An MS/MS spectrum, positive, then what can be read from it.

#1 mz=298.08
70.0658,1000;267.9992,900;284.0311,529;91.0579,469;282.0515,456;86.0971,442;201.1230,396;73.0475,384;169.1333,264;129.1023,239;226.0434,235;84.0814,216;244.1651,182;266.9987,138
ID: No confident match or formula. RT = 2.0 min

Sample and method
Acquired on: Q Exactive Plus
Preparation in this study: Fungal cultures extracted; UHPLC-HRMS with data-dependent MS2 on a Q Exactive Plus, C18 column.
Method: UHPLC-HRMS ddMS2 C18 Q Exactive Plus
Run type: medium control
Project: environmental fungi dataset 01
